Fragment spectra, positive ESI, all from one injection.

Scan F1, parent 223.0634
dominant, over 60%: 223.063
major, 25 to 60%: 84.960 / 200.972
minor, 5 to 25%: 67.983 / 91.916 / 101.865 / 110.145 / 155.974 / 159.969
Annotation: Likely inorganic or metal-containing ion. A better scan would help confirm this. Confidence 0.78. RT 7.6 min.

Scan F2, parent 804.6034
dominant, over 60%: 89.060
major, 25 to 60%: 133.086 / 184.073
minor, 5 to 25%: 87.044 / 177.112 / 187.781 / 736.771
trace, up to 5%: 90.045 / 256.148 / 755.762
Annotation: Fragments with one fitting formula: 133.086 C6H13O3+, 89.060 C4H9O2+, 87.044 C4H7O2+. Possible markers: 133.086 (polyethylene glycol unit), 89.060 (polyethylene glycol unit). RT 7.6 min.

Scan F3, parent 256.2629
dominant, over 60%: 256.263 [C16H34NO+ precursor]
minor, 5 to 25%: 88.076 [C4H10NO+ (loss of C12H24)] / 102.091 [C5H12NO+ (loss of C11H22)] / 140.068
trace, up to 5%: 57.070 [C4H9+ (loss of C12H25NO)] / 71.086 [C5H11+ (loss of C11H23NO)] / 74.060 [C3H8NO+ (loss of C13H26)] / 84.960 / 116.107 [C6H14NO+ (loss of C10H20)] / 232.928
Annotation: Likely Palmitamide, CCCCCCCCCCCCCCCC(N)=O or a close isomer (C16H33NO, [M+H]+). Confidence 0.89. RT 7.6 min.
Candidates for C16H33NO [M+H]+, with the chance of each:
- Palmitamide, CCCCCCCCCCCCCCCC(N)=O (0.89)
- other (0.11)

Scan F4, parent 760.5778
dominant, over 60%: 89.060 [C4H9O2+]
major, 25 to 60%: 133.086 [C6H13O3+]
minor, 5 to 25%: 87.044 [C4H7O2+] / 177.112 [C8H17O4+] / 184.074 [C9H12O4+•]
trace, up to 5%: 81.958 / 502.900 / 572.161
Annotation: [M+NH4]+ of C38H78O13; a weak lead is CCCCCCCCCCCCCCOCCOCCOCCOCCOCCOCCOCCOCCOCCOCCOCCOCCO or something close to it. Likely class: Organooxygen compounds. Confidence 0.65. RT 7.6 min.
Candidates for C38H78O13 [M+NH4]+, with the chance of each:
- CCCCCCCCCCCCCCOCCOCCOCCOCCOCCOCCOCCOCCOCCOCCOCCOCCO (0.65)
- other (0.35)

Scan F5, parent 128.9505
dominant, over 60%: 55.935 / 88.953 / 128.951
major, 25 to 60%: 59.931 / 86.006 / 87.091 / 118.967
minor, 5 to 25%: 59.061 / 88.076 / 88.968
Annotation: Likely inorganic or metal-containing ion. Confidence 0.80. RT 7.6 min.

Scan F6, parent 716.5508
dominant, over 60%: 89.060 [C4H9O2+] / 133.086 [C6H13O3+]
minor, 5 to 25%: 87.044 [C4H7O2+] / 177.112 [C8H17O4+]
trace, up to 5%: 503.301
Annotation: Likely formula C36H74O12 ([M+NH4]+, ion C36H78NO12+). Confidence 0.76. RT 7.6 min.
Candidates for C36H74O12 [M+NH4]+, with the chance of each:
- CCCCCCCCCCCCCCOCCOCCOCCOCCOCCOCCOCCOCCOCCOCCOCCO (0.46)
- other (0.54)

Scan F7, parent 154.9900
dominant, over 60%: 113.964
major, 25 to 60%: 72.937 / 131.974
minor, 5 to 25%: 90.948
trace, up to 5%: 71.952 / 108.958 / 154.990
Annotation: Likely inorganic or metal-containing ion. Confidence 0.80. RT 7.7 min.

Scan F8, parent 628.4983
dominant, over 60%: 89.060 [C4H9O2+]
major, 25 to 60%: 133.086 [C6H13O3+]
minor, 5 to 25%: 87.044 [C4H7O2+] / 177.112 [C8H17O4+] / 415.254 [C18H39O10+]
trace, up to 5%: 221.138
Annotation: [M+NH4]+ of C32H66O10; a weak lead is CCCCCCCCCCCCCCOCCOCCOCCOCCOCCOCCOCCOCCOCCO or something close to it. Likely class: Organooxygen compounds. Confidence 0.66. RT 7.7 min.
Candidates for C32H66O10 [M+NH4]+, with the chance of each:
- CCCCCCCCCCCCCCOCCOCCOCCOCCOCCOCCOCCOCCOCCO (0.66)
- other (0.34)

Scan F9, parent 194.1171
dominant, over 60%: 194.117 [C11H16NO2+ precursor]
major, 25 to 60%: 135.044 [C8H7O2+ (loss of C3H9N)]
minor, 5 to 25%: 58.066 [C3H8N+ (loss of C8H8O2)]
trace, up to 5%: 71.952 / 107.049 [C7H7O+ (loss of C4H9NO)] / 111.968 / 112.967 / 129.979 / 130.966 / 136.047
Annotation: Tentatively (4-carboxyphenyl)methyl-trimethylazanium, C[N+](C)(C)Cc1ccc(C(=O)O)cc1 (C11H16NO2, [M]+). Confidence 0.57. RT 7.7 min.
Candidates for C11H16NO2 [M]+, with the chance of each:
- (4-carboxyphenyl)methyl-trimethylazanium, C[N+](C)(C)Cc1ccc(C(=O)O)cc1 (0.57)
- (3-carboxyphenyl)methyl-trimethylazanium, C[N+](C)(C)Cc1cccc(C(=O)O)c1 (0.06)
- other (0.37)

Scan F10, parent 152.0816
dominant, over 60%: 152.081 [C7H10N3O+ precursor]
major, 25 to 60%: 110.071 [C5H8N3+ (loss of C2H2O)] / 111.968
minor, 5 to 25%: 70.942 / 83.060 [C4H7N2+ (loss of C3H3NO)] / 88.004 / 111.055 [C5H7N2O+ (loss of C2H3N)] / 111.067 / 124.087 [C6H10N3+ (loss of CO)] / 129.979
Annotation: Ion formula probably C7H10N3O+. Confidence 0.72. RT 7.7 min.

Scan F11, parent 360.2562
dominant, over 60%: 122.027 [C3H8NO2S+]
minor, 5 to 25%: 57.070 [C4H9+] / 71.086 [C5H11+] / 76.022 [C2H6NS+] / 95.085 [C7H11+] / 109.101 [C8H13+]
trace, up to 5%: 67.055 / 81.070 / 83.086 / 85.101
Annotation: [M+H]+ of C19H37NO3S; a weak lead is N-palmitoyl-cysteine, CCCCCCCCCCCCCCCC(=O)NC(CS)C(=O)O or something close to it. Likely class: Carboxylic acids and derivatives. Confidence 0.69. RT 7.7 min.
Candidates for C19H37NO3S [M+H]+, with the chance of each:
- N-palmitoyl-cysteine, CCCCCCCCCCCCCCCC(=O)NC(CS)C(=O)O (0.69)
- other (0.31)

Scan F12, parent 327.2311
dominant, over 60%: 327.232 [C22H31O2+ precursor]
minor, 5 to 25%: 89.060 / 93.070 [C7H9+] / 95.016 / 117.069 [C9H9+] / 129.070 [C10H9+ (loss of C12H22O2)] / 133.100 [C10H13+ (loss of C12H18O2)] / 158.840 / 171.116 [C13H15+ (loss of C9H16O2)] / 274.328
Annotation: Ion formula probably C22H31O2+. Confidence 0.65. RT 7.7 min.
Candidates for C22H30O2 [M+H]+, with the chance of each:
- C#CC1(CCO)CCC2C3CCC4=CC(=O)CCC4C3CCC21C (0.10)
- CC#CC1(O)CCC2C3C(C)CC4=CC(=O)CCC4C3CCC21C (0.08)
- other (0.82)

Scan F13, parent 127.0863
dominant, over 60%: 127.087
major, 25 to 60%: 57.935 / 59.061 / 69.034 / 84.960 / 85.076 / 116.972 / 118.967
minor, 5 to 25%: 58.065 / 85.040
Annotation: Likely formula C6H10N2O ([M+H]+, ion C6H11N2O+). RT 7.7 min.

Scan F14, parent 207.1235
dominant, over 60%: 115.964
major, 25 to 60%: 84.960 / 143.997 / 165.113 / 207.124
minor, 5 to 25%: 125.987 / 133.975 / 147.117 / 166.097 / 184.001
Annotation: Ion formula probably C10H15N4O+. Another ion of the same compound would help confirm this. Some main peaks are unassigned, so the spectrum may be mixed. RT 7.7 min.

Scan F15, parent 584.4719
dominant, over 60%: 89.060 [C4H9O2+] / 133.086 [C6H13O3+]
minor, 5 to 25%: 177.112 [C8H17O4+] / 371.227 [C16H35O9+]
trace, up to 5%: 87.044 [C4H7O2+] / 90.063 / 134.089 / 221.138 / 327.202
Annotation: [M+NH4]+ of C30H62O9; a weak lead is CCCCCCCCCCCCCCOCCOCCOCCOCCOCCOCCOCCOCCO or something close to it. Likely class: Organooxygen compounds. Confidence 0.60. RT 7.7 min.
Candidates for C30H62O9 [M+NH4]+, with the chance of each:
- CCCCCCCCCCCCCCOCCOCCOCCOCCOCCOCCOCCOCCO (0.60)
- other (0.40)

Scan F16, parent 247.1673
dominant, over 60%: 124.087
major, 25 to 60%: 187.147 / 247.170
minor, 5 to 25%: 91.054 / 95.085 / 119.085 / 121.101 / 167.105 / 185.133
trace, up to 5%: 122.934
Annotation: Ion formula probably C16H23O2+. RT 7.7 min.

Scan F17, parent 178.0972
dominant, over 60%: 119.049 [C8H7O+ (loss of CH5N3)] / 178.096 [C9H12N3O+ precursor]
major, 25 to 60%: 88.021 / 119.086 / 136.087 [C7H10N3+ (loss of C2H2O)] / 155.975
minor, 5 to 25%: 58.066 [C3H8N+ (loss of C6H4N2O)] / 91.054 [C7H7+ (loss of C2H5N3O)] / 150.102 [C8H12N3+ (loss of CO)] / 155.934
Annotation: Ion formula probably C9H12N3O+. This spectrum alone may not be enough to confirm it. Confidence 0.81. RT 7.7 min.

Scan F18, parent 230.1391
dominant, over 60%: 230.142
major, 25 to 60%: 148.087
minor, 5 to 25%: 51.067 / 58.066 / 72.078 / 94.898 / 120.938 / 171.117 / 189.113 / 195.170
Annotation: Fragments with one fitting formula: 148.087 C8H10N3+, 58.066 C3H8N+. Candidate ion formulas, none certain: C12H16N5+ 0.09. RT 7.7 min.

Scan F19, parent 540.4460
dominant, over 60%: 89.060 / 133.086
major, 25 to 60%: 327.201 [C14H31O8+]
minor, 5 to 25%: 177.112
trace, up to 5%: 87.044 / 90.063 / 134.089 / 221.139 / 239.149 / 328.204
Annotation: [M+NH4]+ of C28H58O8; a weak lead is CCCCCCCCCCCCCCOCCOCCOCCOCCOCCOCCOCCO or something close to it. Likely class: Organooxygen compounds. Confidence 0.61. RT 7.8 min.
Candidates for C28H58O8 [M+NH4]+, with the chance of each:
- CCCCCCCCCCCCCCOCCOCCOCCOCCOCCOCCOCCO (0.61)
- other (0.39)

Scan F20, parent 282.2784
dominant, over 60%: 89.060 / 282.279 [C18H36NO+ precursor]
major, 25 to 60%: 57.070 [C4H9+] / 69.070 [C5H9+] / 83.086 [C6H11+ (loss of C12H25NO)] / 97.101 [C7H13+ (loss of C11H23NO)] / 133.086 / 247.243 [C18H31+ (loss of H2O + NH3)] / 265.252 [C18H33O+ (loss of NH3)]
minor, 5 to 25%: 135.117 [C10H15+ (loss of C8H21NO)]
Annotation: The ion is C18H36NO+. Confidence 1.00. RT 7.8 min.

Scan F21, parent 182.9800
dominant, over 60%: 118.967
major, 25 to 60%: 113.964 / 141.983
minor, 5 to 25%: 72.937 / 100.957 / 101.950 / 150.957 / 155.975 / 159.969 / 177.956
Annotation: Likely inorganic or metal-containing ion. Confidence 0.80. RT 7.8 min.

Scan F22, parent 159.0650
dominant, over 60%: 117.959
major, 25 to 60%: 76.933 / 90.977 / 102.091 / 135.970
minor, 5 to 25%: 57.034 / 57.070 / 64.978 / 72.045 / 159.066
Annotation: Likely inorganic or metal-containing ion. A better scan would help confirm this. Confidence 0.78. RT 7.8 min.

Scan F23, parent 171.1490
dominant, over 60%: 89.071 [C3H9N2O+ (loss of C6H10)] / 171.149 [C9H19N2O+ precursor]
major, 25 to 60%: 72.045 [C3H6NO+ (loss of C6H13N)]
minor, 5 to 25%: 83.086 [C6H11+ (loss of C3H8N2O)] / 148.977
trace, up to 5%: 72.937 / 88.952 / 116.972 / 130.061 / 148.944
Annotation: Tentatively 3-Cyclohexyl-1,1-dimethylurea, CN(C)C(=O)NC1CCCCC1 (C9H18N2O, [M+H]+). Confidence 0.57. RT 7.8 min.
Candidates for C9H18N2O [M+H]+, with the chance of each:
- 3-Cyclohexyl-1,1-dimethylurea, CN(C)C(=O)NC1CCCCC1 (0.57)
- other (0.43)

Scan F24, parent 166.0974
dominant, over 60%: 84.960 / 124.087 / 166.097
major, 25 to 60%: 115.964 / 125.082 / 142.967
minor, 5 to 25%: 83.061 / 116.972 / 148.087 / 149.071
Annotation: Ion formula probably C8H12N3O+. RT 7.8 min.

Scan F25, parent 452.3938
dominant, over 60%: 89.060 / 133.086 / 239.149 [C10H23O6+]
minor, 5 to 25%: 177.113
trace, up to 5%: 57.070 / 107.070 / 151.096 [C6H15O4+] / 195.123 [C8H19O5+] / 240.152
Annotation: Likely CCCCCCCCCCCCCCOCCOCCOCCOCCOCCO or a close isomer (C24H50O6, [M+NH4]+). Likely class: Organooxygen compounds. Confidence 0.75. RT 7.8 min.
Candidates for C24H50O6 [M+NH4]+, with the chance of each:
- CCCCCCCCCCCCCCOCCOCCOCCOCCOCCO (0.75)
- other (0.25)

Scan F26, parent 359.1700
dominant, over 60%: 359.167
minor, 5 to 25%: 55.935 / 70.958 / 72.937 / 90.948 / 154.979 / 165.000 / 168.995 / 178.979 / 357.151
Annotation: Reads as iron adduct ion (FeC17H35O2S+). Confidence 0.81. RT 7.8 min.

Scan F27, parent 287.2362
dominant, over 60%: 287.236 [C20H31O+ precursor]
major, 25 to 60%: 105.070 [C8H9+ (loss of C12H22O)] / 131.085 [C10H11+ (loss of C10H20O)] / 269.226 [C20H29+ (loss of H2O)]
minor, 5 to 25%: 71.086 [C5H11+] / 117.070 [C9H9+ (loss of C11H22O)] / 145.101 [C11H13+ (loss of C9H18O)] / 157.101 [C12H13+ (loss of C8H18O)] / 171.117 [C13H15+ (loss of C7H16O)] / 243.211 [C18H27+ (loss of C2H4O)]
Annotation: Likely formula C20H32O2 ([M+H-H2O]+, ion C20H31O+). Confidence 0.86. RT 7.8 min.

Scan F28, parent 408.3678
dominant, over 60%: 89.060 / 195.123 [C8H19O5+]
major, 25 to 60%: 133.086
minor, 5 to 25%: 107.070 [C4H11O3+] / 151.096 [C6H15O4+]
trace, up to 5%: 177.112 / 327.216
Annotation: [M+NH4]+ of C22H46O5; a weak lead is 2-[2-[2-(2-tetradecoxyethoxy)ethoxy]ethoxy]ethanol, CCCCCCCCCCCCCCOCCOCCOCCOCCO or something close to it. Likely class: Organooxygen compounds. Confidence 0.65. RT 7.8 min.
Candidates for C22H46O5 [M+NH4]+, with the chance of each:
- 2-[2-[2-(2-tetradecoxyethoxy)ethoxy]ethoxy]ethanol, CCCCCCCCCCCCCCOCCOCCOCCOCCO (0.65)
- other (0.35)

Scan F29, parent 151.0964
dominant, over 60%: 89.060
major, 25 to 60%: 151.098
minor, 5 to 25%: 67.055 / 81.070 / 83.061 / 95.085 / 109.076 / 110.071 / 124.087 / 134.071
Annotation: Precursor loses NH3 to 134.071. Fragments with one fitting formula: 134.071 C7H8N3+, 124.087 C6H10N3+, 109.076 C6H9N2+, 89.060 C4H9O2+, 83.061 C4H7N2+. Possible markers: 89.060 (polyethylene glycol unit). Candidate ion formulas, none certain: C6H15O4+ 0.17. RT 7.9 min.

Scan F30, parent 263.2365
dominant, over 60%: 95.085 [C7H11+ (loss of C11H20O)] / 263.237 [C18H31O+ precursor]
major, 25 to 60%: 67.055 [C5H7+ (loss of C13H24O)] / 81.070 [C6H9+ (loss of C12H22O)] / 109.101 [C8H13+ (loss of C10H18O)] / 245.226 [C18H29+ (loss of H2O)]
minor, 5 to 25%: 123.117 [C9H15+ (loss of C9H16O)] / 133.101 [C10H13+ (loss of C8H18O)] / 135.117 [C10H15+ (loss of C8H16O)] / 161.133 [C12H17+ (loss of C6H14O)]
Annotation: The ion is C18H31O+. Likely class: Fatty Acyls. Confidence 1.00. RT 7.9 min.

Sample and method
Organism or sample type: Mus musculus
Instrument: Q Exactive
Preparation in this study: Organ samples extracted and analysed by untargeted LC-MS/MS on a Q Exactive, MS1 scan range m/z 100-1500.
Run details: material: brain; sex: female
Title: ABX 3D Mouse Plates 22-28
MassIVE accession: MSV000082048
